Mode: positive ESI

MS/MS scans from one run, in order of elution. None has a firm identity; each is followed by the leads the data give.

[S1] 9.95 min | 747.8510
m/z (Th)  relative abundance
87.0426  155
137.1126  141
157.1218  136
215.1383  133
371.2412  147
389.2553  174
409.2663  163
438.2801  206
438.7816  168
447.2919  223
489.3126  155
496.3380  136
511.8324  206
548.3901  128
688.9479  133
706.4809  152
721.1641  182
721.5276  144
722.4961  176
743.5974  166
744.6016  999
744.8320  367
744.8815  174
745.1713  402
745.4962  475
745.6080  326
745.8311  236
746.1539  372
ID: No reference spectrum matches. No formula scored well. Small ions: 157.1218 C9H17O2+.

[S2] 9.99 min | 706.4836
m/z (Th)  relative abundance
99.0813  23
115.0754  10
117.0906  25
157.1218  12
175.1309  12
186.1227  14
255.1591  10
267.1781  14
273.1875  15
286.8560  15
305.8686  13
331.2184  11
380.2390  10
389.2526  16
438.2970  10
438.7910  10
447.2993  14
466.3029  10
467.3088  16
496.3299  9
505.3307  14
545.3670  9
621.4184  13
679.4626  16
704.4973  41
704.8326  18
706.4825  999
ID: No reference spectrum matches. No formula scored well. Small ions: 157.1218 C9H17O2+, 117.0906 C6H13O2+, 115.0754 C6H11O2+.

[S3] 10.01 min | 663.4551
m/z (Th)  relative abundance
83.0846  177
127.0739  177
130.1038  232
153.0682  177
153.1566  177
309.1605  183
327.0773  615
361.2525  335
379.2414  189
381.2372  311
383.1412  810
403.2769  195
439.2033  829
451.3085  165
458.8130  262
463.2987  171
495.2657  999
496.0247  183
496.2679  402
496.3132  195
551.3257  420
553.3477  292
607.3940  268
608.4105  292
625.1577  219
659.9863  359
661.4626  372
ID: Best ion formula, uncertain: C42H64O4P+. Likely class: Organic phosphoric acids and derivatives. Confidence 0.83.
Peaks:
  m/z 83.0846 C6H11+
  m/z 309.1605 C17H26O3P+
  m/z 327.0773 C18H16O4P+
  m/z 361.2525 C26H33O+
  m/z 383.1412 C22H24O4P+
  m/z 439.2033 C26H32O4P+
  m/z 495.2657 C30H40O4P+ loss of C12H24
  m/z 551.3257 C34H48O4P+ loss of C8H16
Candidates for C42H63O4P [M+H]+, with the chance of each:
  Tris(2,4-di-tert-butylphenyl)phosphate, CC(C)(C)c1ccc(OP(=O)(Oc2ccc(C(C)(C)C)cc2C(C)(C)C)Oc2ccc(C(C)(C)C)cc2C(C)(C)C)c(C(C)(C)C)c1 0.14
  none of these 0.86

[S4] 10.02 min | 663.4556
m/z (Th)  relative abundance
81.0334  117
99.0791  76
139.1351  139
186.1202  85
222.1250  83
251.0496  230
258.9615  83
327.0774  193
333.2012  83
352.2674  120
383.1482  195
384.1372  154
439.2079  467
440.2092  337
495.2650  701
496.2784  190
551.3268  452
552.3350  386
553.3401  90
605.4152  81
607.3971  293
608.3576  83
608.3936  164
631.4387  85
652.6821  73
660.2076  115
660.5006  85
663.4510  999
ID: The ion is C42H64O4P+. This scan alone may not settle the call.

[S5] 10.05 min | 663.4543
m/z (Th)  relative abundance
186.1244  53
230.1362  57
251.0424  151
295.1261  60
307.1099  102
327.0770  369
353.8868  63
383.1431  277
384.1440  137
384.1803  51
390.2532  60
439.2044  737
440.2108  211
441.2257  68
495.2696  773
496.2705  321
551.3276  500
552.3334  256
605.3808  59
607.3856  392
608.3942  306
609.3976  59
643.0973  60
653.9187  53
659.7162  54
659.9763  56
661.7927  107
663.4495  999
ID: Likely Tris(2,4-di-tert-butylphenyl)phosphate, CC(C)(C)c1ccc(OP(=O)(Oc2ccc(C(C)(C)C)cc2C(C)(C)C)Oc2ccc(C(C)(C)C)cc2C(C)(C)C)c(C(C)(C)C)c1 (C42H63O4P, [M+H]+).

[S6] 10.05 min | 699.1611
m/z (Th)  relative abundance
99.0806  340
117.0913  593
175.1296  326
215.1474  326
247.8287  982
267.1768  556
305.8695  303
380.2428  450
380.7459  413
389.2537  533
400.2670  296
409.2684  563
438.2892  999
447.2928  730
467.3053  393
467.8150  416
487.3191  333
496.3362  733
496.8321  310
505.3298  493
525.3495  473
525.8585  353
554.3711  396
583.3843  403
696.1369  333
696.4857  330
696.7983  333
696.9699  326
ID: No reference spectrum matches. No formula scored well. Small ions: 117.0913 C6H13O2+, 99.0806 C6H11O+.

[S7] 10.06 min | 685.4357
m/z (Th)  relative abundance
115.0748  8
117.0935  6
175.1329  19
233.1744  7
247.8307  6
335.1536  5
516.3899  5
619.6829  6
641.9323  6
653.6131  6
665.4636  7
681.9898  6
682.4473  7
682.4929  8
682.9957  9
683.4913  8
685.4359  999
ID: The ion is C42H63NaO4P+. Another ion of the same compound would help confirm this.

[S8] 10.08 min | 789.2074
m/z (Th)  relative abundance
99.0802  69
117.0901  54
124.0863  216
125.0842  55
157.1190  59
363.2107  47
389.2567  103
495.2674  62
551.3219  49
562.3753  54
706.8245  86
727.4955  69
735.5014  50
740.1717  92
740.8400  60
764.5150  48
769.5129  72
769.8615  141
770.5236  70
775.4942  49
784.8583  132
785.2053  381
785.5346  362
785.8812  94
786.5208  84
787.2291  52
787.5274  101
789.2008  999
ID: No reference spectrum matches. No formula scored well. Small ions: 124.0863 C6H10N3+, 99.0802 C6H11O+.

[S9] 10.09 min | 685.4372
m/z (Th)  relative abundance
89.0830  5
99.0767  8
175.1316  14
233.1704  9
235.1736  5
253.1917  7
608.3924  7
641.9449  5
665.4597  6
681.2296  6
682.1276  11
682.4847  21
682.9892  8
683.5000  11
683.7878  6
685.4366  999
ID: Best ion formula, uncertain: C42H63NaO4P+. Another ion of the same compound would help confirm this.

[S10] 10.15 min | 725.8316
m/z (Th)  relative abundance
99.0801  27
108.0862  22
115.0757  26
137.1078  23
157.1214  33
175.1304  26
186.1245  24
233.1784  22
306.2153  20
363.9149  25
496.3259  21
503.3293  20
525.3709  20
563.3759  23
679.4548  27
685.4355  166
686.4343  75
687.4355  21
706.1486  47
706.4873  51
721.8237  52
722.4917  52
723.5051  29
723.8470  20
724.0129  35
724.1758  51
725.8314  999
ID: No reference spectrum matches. No formula scored well. Small ions: 115.0757 C6H11O2+, 99.0801 C6H11O+.

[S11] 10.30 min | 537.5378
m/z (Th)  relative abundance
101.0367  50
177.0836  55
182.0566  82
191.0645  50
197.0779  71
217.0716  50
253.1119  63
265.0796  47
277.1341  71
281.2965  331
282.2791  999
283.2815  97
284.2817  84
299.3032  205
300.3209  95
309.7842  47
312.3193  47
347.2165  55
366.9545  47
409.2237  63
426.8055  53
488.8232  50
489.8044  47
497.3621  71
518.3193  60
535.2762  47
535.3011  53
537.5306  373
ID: C34H69N2O2+; most likely C34H68N2O2 as [M+H]+. No structure assigned. This scan alone may not settle the call. Confidence 0.75.
Peaks:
  m/z 282.2791 C18H36NO+
  m/z 537.5306 C34H69N2O2+ (precursor)
Candidates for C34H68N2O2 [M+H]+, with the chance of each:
  N-[2-(hexadecanoylamino)ethyl]hexadecanamide, CCCCCCCCCCCCCCCC(=O)NCCNC(=O)CCCCCCCCCCCCCCC 0.25
  2-hexyl-N-[2-(2-hexyldecanoylamino)ethyl]decanamide, CCCCCCCCC(CCCCCC)C(=O)NCCNC(=O)C(CCCCCC)CCCCCCCC 0.05
  none of these 0.70

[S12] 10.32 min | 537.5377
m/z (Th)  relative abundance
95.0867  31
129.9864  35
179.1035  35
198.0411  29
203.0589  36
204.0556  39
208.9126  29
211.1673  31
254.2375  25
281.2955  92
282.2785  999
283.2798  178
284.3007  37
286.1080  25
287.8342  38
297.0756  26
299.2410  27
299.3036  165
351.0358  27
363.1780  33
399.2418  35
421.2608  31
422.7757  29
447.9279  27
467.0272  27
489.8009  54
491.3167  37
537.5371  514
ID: Tentatively N-[2-(hexadecanoylamino)ethyl]hexadecanamide, CCCCCCCCCCCCCCCC(=O)NCCNC(=O)CCCCCCCCCCCCCCC or a related isomer (C34H68N2O2, [M+H]+). Likely class: Fatty Acyls. Confidence 0.67.
Peaks:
  m/z 281.2955 C18H37N2+
  m/z 282.2785 C18H36NO+
  m/z 537.5371 C34H69N2O2+ (precursor)
Candidates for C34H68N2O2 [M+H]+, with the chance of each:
  N-[2-(hexadecanoylamino)ethyl]hexadecanamide, CCCCCCCCCCCCCCCC(=O)NCCNC(=O)CCCCCCCCCCCCCCC 0.67
  none of these 0.33

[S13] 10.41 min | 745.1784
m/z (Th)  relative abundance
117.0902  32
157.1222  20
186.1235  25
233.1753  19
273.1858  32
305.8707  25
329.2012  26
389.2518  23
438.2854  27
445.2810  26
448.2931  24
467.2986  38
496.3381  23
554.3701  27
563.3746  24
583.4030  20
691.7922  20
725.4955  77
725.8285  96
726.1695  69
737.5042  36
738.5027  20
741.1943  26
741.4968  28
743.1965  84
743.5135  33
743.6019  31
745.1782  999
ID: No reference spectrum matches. No formula scored well. Small ions: 157.1222 C9H17O2+.
